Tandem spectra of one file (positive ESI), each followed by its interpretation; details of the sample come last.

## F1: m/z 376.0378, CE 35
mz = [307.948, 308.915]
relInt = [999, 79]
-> Ion formula probably C15H17Cl3N3O2+. This scan alone may not settle the call. Much of the strong signal is not assigned to this ion. Eluted at 16.3 min.

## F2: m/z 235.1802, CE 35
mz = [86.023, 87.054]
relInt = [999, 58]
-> Ion formula probably C14H23N2O+. Much of the strong signal is not assigned to this ion. Eluted at 16.4 min.

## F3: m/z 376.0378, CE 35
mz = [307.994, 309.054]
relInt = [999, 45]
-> Ion formula probably C15H17Cl3N3O2+. This scan alone may not settle the call. Much of the strong signal is not assigned to this ion. Eluted at 16.4 min.

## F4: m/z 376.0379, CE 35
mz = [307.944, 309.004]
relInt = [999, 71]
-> Ion formula probably C15H17Cl3N3O2+. This scan alone may not settle the call. Much of the strong signal is not assigned to this ion. Eluted at 16.4 min.

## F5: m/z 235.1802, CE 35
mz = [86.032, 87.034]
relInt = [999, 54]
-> Ion formula probably C14H23N2O+. Much of the strong signal is not assigned to this ion. Eluted at 16.4 min.

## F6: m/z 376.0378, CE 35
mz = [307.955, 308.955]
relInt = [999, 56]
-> Ion formula probably C15H17Cl3N3O2+. This scan alone may not settle the call. Much of the strong signal is not assigned to this ion. Eluted at 16.4 min.

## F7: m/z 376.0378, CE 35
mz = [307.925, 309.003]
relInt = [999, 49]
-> Ion formula probably C15H17Cl3N3O2+. This scan alone may not settle the call. Much of the strong signal is not assigned to this ion. Eluted at 16.4 min.

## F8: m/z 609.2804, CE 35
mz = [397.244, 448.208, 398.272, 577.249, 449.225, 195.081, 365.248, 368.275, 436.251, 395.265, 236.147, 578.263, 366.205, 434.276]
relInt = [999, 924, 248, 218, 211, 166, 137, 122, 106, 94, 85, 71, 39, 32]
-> Ion formula probably C33H41N2O9+. This scan alone may not settle the call. (p = 0.87). Eluted at 16.4 min.
Fragment ions: 195.081 C14H11O+ | 236.147 C10H22NO5+ | 365.248 C25H33O2+

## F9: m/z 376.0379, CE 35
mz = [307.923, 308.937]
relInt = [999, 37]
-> Ion formula probably C15H17Cl3N3O2+. This scan alone may not settle the call. Much of the strong signal is not assigned to this ion. Eluted at 16.5 min.

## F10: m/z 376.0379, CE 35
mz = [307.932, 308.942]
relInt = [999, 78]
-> Ion formula probably C15H17Cl3N3O2+. This scan alone may not settle the call. Much of the strong signal is not assigned to this ion. Eluted at 16.5 min.

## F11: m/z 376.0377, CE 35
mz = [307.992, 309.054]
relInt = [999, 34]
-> Ion formula probably C15H17Cl3N3O2+. This scan alone may not settle the call. Much of the strong signal is not assigned to this ion. Eluted at 16.5 min.

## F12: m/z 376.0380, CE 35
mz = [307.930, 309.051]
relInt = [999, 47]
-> Ion formula probably C15H17Cl3N3O2+. This scan alone may not settle the call. Much of the strong signal is not assigned to this ion. Eluted at 16.5 min.

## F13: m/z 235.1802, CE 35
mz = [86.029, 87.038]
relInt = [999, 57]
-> Ion formula probably C14H23N2O+. Much of the strong signal is not assigned to this ion. Eluted at 16.6 min.

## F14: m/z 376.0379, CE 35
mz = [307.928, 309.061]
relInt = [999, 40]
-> Ion formula probably C15H17Cl3N3O2+. This scan alone may not settle the call. Much of the strong signal is not assigned to this ion. Eluted at 16.6 min.

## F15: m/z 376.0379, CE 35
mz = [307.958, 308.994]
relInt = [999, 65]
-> Ion formula probably C15H17Cl3N3O2+. This scan alone may not settle the call. Much of the strong signal is not assigned to this ion. Eluted at 16.6 min.

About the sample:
Organism listed for the study: Cucurbita maxima
MS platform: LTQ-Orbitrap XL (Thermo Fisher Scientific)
Sample: treatment: raw; organism: Cucurbita maxima; isolate: KDRI2022_SE67_CM0001
Dataset: LC-MS analysis of boiled squash
